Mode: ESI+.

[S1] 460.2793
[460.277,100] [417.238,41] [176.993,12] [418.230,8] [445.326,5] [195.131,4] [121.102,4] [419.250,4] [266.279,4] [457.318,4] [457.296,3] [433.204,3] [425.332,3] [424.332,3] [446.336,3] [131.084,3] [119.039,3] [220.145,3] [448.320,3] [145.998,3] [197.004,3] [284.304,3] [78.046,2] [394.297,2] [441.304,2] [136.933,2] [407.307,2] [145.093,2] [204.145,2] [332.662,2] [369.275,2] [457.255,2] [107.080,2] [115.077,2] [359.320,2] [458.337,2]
A weak lead: LPE O-16:1, C21H44NO6P, [M+Na]+. This scan alone may not settle the call. Estimated probability 0.60. Retention time: 461 s.
Annotated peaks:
121.102 C9H13+
145.998 C2H6NNaO3P+
369.275 C18H42O5P+ loss of C3H2NNaO
417.238 C19H39NaO6P+ loss of C2H5N
418.230 C18H38NNaO6P+ loss of C3H6
419.250 C19H41NaO6P+ loss of C2H3N
460.277 C21H44NNaO6P+ precursor

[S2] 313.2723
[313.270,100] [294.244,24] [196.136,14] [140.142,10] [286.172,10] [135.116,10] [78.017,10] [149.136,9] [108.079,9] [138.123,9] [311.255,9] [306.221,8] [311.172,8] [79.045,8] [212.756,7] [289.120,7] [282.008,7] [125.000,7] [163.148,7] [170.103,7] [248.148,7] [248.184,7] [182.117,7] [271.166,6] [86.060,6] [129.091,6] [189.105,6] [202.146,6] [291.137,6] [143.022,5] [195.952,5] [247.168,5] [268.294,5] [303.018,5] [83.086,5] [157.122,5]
By mass alone: 86.060 C4H8NO+, 83.086 C6H11+. Retention time: 465 s.

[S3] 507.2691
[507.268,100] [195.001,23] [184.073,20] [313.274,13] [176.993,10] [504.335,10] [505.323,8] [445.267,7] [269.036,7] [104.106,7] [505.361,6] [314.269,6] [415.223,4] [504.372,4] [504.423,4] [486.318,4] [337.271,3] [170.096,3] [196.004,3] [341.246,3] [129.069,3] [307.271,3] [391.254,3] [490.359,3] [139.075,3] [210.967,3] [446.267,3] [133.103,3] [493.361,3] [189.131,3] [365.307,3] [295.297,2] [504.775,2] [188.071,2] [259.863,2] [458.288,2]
By mass alone: 170.096 C12H12N+, 104.106 C5H14NO+. Retention time: 466 s.

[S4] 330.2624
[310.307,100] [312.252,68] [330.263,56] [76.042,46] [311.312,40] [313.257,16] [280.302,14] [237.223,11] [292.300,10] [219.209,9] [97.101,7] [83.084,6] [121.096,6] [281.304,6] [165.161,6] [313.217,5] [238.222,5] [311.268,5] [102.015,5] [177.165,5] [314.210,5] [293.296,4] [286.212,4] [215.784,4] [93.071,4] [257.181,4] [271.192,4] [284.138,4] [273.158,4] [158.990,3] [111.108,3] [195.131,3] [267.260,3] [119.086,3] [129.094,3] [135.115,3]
Composition C18H36NO4+; not identified further. This scan alone may not settle the call. Much of the strong signal is not assigned to this ion. Retention time: 467 s.

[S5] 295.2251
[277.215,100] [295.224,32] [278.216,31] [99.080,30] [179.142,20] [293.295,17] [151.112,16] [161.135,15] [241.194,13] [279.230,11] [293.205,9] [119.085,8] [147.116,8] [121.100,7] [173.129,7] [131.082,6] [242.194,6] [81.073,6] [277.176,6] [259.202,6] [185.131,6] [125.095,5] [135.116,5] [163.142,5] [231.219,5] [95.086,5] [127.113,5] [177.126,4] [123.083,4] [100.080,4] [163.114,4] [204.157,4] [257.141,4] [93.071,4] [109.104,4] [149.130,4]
Ion C18H31O3+, likely [M+H]+ of C18H30O3; structure open. Estimated probability 0.87. Retention time: 468 s.
Annotated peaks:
99.080 C6H11O+
119.085 C9H11+
121.100 C9H13+
135.116 C10H15+
147.116 C11H15+
151.112 C10H15O+
179.142 C12H19O+
241.194 C18H25+ loss of 3 H2O
277.215 C18H29O2+ loss of H2O
295.224 C18H31O3+ precursor

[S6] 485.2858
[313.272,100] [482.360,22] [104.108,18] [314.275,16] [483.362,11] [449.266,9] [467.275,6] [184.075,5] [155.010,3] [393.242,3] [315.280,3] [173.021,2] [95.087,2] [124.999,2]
Likely the lipid LPG 16:0 (C22H45O9P, [M+H]+). Estimated probability 0.89. Retention time: 468 s.
Annotated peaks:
313.272 C19H37O3+
449.266 C22H42O7P+ loss of 2 H2O
467.275 C22H44O8P+ loss of H2O

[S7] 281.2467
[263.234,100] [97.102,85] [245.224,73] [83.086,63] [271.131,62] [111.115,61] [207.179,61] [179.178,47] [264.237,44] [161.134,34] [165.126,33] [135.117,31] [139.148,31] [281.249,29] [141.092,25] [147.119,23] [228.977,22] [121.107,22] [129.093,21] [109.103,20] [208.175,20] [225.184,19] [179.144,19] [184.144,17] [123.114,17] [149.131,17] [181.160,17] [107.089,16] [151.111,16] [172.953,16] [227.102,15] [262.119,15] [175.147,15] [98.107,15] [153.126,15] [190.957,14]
Composition C18H33O2+; not identified further. This scan alone may not settle the call. Retention time: 469 s.

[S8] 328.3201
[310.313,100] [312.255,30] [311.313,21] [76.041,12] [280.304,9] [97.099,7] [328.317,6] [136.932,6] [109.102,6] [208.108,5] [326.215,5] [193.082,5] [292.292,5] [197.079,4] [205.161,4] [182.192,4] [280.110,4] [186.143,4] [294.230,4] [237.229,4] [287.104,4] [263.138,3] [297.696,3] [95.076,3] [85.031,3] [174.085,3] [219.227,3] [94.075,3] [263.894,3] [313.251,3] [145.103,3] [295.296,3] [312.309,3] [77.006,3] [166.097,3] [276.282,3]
Composition C20H42NO2+; not identified further. Retention time: 469 s.

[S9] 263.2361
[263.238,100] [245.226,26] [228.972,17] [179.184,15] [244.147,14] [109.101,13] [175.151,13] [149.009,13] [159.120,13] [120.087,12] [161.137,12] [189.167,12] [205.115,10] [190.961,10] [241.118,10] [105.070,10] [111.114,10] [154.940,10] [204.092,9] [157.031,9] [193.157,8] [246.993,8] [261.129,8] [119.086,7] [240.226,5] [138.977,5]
Composition C18H31O+; not identified further. Retention time: 470 s.

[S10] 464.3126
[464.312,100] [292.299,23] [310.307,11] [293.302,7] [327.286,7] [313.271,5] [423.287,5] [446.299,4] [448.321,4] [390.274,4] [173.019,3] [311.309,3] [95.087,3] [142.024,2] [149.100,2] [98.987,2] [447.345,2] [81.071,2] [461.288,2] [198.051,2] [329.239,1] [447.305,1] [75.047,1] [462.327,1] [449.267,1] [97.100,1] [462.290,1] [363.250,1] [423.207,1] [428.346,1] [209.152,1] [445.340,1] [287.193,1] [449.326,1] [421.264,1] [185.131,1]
Composition C23H47NO6P+; not identified further. This scan alone may not settle the call. Retention time: 471 s.

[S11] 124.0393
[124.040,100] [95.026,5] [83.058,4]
Best ion formula, uncertain: C6H6NO2+. This scan alone may not settle the call. Retention time: 473 s.

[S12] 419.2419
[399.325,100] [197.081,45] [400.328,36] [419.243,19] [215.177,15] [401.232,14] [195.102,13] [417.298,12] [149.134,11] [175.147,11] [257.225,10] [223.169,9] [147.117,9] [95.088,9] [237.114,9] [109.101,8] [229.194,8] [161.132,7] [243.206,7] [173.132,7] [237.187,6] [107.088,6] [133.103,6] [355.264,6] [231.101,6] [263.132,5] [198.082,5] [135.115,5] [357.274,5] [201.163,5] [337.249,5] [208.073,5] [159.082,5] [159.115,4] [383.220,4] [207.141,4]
Best ion formula, uncertain: C24H35O6+. This scan alone may not settle the call. Much of the strong signal is not assigned to this ion. Retention time: 479 s.

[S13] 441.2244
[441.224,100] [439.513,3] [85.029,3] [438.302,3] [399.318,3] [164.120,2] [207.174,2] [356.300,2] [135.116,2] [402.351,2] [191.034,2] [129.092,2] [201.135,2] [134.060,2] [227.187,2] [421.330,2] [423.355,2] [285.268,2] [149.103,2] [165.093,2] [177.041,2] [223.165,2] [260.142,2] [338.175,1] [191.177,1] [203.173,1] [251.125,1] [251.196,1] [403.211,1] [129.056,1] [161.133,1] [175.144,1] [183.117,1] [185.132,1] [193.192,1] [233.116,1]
Best ion formula, uncertain: C24H34NaO6+. This scan alone may not settle the call. Retention time: 481 s.

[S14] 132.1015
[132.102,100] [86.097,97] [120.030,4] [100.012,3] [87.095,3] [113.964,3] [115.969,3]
Best ion formula, uncertain: C6H14NO2+. This scan alone may not settle the call. Retention time: 483 s.

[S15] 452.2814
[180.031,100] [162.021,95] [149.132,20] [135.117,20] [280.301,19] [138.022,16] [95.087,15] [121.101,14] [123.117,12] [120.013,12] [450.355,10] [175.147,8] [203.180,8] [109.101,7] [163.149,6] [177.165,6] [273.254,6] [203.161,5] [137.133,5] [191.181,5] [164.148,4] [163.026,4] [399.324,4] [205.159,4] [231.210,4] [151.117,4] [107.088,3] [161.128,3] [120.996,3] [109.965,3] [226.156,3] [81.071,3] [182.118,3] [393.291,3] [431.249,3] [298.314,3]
Tentatively CC(=O)NC(CS(=O)CC=C(C)CCC=C(C)CCC=C(C)CCC=C(C)C)C(=O)O (C25H41NO4S, [M+H]+). Estimated probability 0.53. Retention time: 484 s.
Chance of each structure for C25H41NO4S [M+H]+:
CC(=O)NC(CS(=O)CC=C(C)CCC=C(C)CCC=C(C)CCC=C(C)C)C(=O)O: 0.53
other: 0.47
Annotated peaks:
109.101 C8H13+
121.101 C9H13+
123.117 C9H15+
135.117 C10H15+
137.133 C10H17+
138.022 C3H8NO3S+
149.132 C11H17+
162.021 C5H8NO3S+
163.149 C12H19+
175.147 C13H19+
180.031 C5H10NO4S+
203.180 C15H23+
280.301 C19H38N+

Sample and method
Organism or sample type: Mus musculus
Instrument: maXis
Run details: treatment: high-fat diet; time: 5 months; antibiotics: none; health: NASH driven HCC, TGFbrko; extract: ethanol-water (9:1); method: reverse phase C18, ESI positive, maXis Impact HD; strain: FVB; material: feces
Dataset: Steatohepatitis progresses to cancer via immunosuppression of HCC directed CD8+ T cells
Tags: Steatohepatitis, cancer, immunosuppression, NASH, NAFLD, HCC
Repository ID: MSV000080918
